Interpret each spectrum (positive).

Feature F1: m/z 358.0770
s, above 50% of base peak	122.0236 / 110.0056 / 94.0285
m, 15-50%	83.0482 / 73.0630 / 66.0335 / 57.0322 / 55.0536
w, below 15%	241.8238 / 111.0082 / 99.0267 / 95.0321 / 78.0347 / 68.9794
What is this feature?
Tentative formulas, best first: C16H18FKN3OS+ 0.61. Top candidate: [M+K]+ of C16H18FN3OS. Assuming C16H18FKN3OS+: fragment formulas: 110.0056 C5H4NS+, 99.0267 C5H7S+, 94.0285 C5H4NO+, 83.0482 C5H7O+, 68.9794 C3HS+, 66.0335 C4H4N+, 55.0536 C4H7+. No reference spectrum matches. tR 372 s.

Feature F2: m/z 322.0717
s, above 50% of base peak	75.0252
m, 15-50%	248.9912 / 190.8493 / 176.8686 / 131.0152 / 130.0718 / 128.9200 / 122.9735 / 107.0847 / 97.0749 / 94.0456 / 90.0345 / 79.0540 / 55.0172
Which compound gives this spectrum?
Small ions: 90.0345 C6H4N+, 79.0540 C6H7+, 55.0172 C3H3O+. No confident formula. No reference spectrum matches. tR 277 s.

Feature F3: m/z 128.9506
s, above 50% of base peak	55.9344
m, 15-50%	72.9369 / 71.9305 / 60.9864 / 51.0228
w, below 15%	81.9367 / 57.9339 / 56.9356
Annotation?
Likely inorganic or metal-containing ion. (p = 0.80). tR 270 s.

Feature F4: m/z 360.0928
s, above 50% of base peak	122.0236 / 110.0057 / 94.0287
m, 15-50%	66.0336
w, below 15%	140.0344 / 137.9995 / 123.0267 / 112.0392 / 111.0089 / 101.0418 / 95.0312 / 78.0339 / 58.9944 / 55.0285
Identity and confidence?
Small ions: 140.0344 C6H6NO3+, 112.0392 C5H6NO2+, 94.0287 C5H4NO+, 78.0339 C5H4N+, 66.0336 C4H4N+, 55.0285 C2H3N2+. No confident formula. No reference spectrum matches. tR 326 s.

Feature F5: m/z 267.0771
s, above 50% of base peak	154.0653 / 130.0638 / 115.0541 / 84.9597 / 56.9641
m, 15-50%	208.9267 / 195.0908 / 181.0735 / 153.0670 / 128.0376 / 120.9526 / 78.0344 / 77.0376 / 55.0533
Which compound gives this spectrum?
Small ions: 115.0541 C9H7+, 78.0344 C5H4N+. No confident formula. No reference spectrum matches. tR 171 s.

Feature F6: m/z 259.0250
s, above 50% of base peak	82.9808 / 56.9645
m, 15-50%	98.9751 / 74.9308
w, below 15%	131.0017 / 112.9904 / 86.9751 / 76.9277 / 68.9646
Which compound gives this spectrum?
Likely inorganic or metal-containing ion. (p = 0.80). tR 26 s.

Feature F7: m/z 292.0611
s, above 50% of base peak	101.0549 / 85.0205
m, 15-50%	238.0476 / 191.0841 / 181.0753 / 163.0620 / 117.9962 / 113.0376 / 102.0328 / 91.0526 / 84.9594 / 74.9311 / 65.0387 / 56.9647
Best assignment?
Small ions: 65.0387 C5H5+. No confident formula. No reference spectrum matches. tR 368 s.

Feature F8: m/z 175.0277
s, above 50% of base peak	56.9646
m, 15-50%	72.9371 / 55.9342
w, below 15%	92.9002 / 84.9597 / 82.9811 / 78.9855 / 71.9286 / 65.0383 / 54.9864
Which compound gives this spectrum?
Likely inorganic or metal-containing ion. (p = 0.80). tR 46 s.

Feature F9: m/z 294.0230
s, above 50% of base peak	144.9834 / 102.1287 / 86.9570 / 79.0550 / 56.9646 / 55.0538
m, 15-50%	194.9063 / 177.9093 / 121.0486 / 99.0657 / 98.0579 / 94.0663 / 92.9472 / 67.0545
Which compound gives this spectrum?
The ion is C11H13NNaO3S2+. This ion alone may not settle the call. tR 430 s.

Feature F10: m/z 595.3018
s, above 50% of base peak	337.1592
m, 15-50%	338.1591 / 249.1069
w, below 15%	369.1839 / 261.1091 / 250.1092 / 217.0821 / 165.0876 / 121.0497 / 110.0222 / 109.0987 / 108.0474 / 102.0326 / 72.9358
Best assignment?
Tentative formulas, best first: C28H48N2NaO8S+ 0.13. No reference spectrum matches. tR 346 s.

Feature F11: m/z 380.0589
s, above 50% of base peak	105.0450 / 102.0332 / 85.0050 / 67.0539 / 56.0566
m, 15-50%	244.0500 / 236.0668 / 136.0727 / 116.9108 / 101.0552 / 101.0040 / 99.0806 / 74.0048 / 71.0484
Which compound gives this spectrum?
Small ions: 105.0450 C6H5N2+, 102.0332 C7H4N+, 99.0806 C6H11O+, 67.0539 C5H7+. No confident formula. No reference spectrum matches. tR 371 s.

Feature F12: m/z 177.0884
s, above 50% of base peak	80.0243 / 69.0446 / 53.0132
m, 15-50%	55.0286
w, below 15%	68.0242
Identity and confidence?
Tentative formulas, best first: C7H9N6+ 0.78. Top candidate: [M+H]+ of C7H8N6. Assuming C7H9N6+: main product ions: 80.0243 C3H2N3+, 69.0446 C3H5N2+, 55.0286 C2H3N2+, 53.0132 C2HN2+. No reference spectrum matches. tR 378 s.

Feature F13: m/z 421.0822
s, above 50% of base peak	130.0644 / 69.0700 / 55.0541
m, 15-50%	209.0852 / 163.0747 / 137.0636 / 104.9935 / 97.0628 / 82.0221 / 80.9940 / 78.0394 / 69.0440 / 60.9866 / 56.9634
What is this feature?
Small ions: 130.0644 C9H8N+, 69.0700 C5H9+, 69.0440 C3H5N2+, 55.0541 C4H7+. Often a marker: 130.0644 (indole methylene); isomers are possible. No confident formula. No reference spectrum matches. tR 446 s.

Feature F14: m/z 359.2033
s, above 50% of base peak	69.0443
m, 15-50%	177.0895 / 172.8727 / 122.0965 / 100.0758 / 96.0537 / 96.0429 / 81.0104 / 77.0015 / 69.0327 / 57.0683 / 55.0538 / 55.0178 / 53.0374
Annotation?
Small ions: 122.0965 C8H12N+, 100.0758 C5H10NO+, 69.0443 C3H5N2+, 55.0538 C4H7+, 55.0178 C3H3O+. No confident formula. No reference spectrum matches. tR 406 s.

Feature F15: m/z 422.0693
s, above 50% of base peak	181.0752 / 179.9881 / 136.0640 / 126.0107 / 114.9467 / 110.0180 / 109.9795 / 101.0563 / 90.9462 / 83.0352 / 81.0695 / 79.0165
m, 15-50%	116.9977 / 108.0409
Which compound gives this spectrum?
Small ions: 81.0695 C6H9+. No confident formula. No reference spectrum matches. tR 389 s.

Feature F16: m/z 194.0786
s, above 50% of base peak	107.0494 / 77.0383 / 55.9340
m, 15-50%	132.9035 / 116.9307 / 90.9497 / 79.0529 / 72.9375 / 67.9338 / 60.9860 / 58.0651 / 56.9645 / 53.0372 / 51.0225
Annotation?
Small ions: 58.0651 C3H8N+, 51.0225 C4H3+. No confident formula. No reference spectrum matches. tR 107 s.

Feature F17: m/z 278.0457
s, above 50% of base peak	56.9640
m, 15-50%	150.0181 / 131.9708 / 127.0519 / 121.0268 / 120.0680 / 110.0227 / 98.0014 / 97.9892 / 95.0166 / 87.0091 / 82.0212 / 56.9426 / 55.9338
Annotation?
No confident formula. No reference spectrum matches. tR 309 s.

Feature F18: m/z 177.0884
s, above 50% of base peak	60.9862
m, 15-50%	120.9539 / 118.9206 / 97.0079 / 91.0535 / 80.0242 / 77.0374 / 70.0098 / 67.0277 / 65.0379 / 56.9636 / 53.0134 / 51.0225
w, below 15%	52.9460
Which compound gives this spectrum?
Best ion formula, uncertain: C9H14NaO2+. Some main peaks are unassigned, so the spectrum may be mixed. tR 424 s.

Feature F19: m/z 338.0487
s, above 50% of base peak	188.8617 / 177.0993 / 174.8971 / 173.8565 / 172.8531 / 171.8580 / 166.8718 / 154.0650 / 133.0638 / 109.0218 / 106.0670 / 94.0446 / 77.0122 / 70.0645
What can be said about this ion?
Small ions: 70.0645 C4H8N+. Often a marker: 70.0645 (proline immonium); isomers are possible. No confident formula. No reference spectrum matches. tR 393 s.

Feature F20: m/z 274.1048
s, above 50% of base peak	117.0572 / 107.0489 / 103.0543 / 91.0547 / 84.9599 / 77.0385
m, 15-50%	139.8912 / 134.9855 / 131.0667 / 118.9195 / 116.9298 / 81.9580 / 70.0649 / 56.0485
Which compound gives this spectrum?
Likely formula C13H17NO4 ([M+Na]+, ion C13H17NNaO4+). Some main peaks are unassigned, so the spectrum may be mixed. tR 197 s.

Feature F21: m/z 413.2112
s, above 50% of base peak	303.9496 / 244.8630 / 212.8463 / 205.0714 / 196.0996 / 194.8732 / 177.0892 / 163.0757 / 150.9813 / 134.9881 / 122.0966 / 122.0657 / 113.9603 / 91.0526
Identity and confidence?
Small ions: 122.0966 C8H12N+. No confident formula. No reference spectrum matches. tR 279 s.

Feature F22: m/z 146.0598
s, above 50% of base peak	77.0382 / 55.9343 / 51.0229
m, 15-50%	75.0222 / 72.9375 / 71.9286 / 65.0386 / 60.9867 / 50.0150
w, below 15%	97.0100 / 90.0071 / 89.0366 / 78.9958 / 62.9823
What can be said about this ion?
Best ion formula, uncertain: C9H8NO+. The call may need more than this one scan. Some main peaks are unassigned, so the spectrum may be mixed. tR 138 s.

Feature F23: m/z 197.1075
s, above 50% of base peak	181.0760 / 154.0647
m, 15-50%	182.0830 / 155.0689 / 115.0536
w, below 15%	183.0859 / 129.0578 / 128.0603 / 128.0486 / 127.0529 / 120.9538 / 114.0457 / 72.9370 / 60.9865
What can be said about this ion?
Best ion formula, uncertain: C13H13N2+. The call may need more than this one scan. (p = 0.77). tR 243 s.
Assigned peaks: 182.0830 C12H10N2+• | 181.0760 C12H9N2+ (CH4 lost) | 154.0647 C11H8N+ (C2H5N lost) | 128.0486 C9H6N+ (C4H7N lost) | 115.0536 C9H7+ (C4H6N2 lost)
Chance of each structure for C13H12N2 [M+H]+: Ethylbeta-carboline, CCc1nccc2c1[nH]c1ccccc12 (0.32) | none of these (0.68)

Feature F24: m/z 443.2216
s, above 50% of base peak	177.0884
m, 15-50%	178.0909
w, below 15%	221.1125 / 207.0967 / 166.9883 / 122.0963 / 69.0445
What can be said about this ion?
Small ions: 122.0963 C8H12N+, 69.0445 C3H5N2+. No confident formula. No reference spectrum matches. tR 405 s.

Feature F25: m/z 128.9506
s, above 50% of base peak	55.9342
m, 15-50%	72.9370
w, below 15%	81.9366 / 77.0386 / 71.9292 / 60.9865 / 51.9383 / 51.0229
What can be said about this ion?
Likely inorganic or metal-containing ion. (p = 0.80). tR 200 s.

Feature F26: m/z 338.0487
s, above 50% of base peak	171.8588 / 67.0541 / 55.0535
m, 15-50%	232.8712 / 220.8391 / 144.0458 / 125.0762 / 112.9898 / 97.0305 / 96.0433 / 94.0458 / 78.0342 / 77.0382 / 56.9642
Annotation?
Small ions: 78.0342 C5H4N+, 77.0382 C6H5+, 67.0541 C5H7+, 55.0535 C4H7+. No confident formula. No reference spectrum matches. tR 360 s.

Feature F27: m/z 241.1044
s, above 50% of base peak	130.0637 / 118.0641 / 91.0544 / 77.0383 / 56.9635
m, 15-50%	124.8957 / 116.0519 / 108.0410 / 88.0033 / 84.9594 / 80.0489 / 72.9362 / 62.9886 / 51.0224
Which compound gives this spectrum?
Small ions: 91.0544 C7H7+, 80.0489 C5H6N+, 77.0383 C6H5+, 51.0224 C4H3+. Often a marker: 91.0544 (benzyl or tropylium); isomers are possible. No confident formula. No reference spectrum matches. tR 286 s.

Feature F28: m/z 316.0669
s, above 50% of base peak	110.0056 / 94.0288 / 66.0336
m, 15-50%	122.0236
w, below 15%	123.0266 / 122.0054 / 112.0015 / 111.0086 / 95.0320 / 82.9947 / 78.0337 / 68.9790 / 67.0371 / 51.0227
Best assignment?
Small ions: 94.0288 C5H4NO+, 78.0337 C5H4N+, 66.0336 C4H4N+. Tentative formulas, best first: C13H18NO4S2+ 0.10. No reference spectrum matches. tR 350 s.

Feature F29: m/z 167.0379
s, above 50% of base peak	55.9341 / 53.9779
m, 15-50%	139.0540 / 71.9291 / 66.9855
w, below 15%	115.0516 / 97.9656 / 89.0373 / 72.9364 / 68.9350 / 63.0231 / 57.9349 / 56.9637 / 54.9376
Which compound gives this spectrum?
Small ions: 63.0231 C5H3+. No confident formula. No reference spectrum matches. tR 449 s.

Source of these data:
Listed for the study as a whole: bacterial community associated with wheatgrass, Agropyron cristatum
Acquired on: Agilent iFunnel 6550 Q-ToF LC/MS System
Preparation in this study: Agilent Eclipse C18 column (1.8 um, 2.1x50 mm), water/acetonitrile gradient with 0.1% formic acid, 2-98% in 18 min, 0.4 mL/min; Agilent 6550 Q-ToF, positive mode MS/MS.
Study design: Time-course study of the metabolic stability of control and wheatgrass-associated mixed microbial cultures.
Sample metadata: material: mixed microbial culture
Data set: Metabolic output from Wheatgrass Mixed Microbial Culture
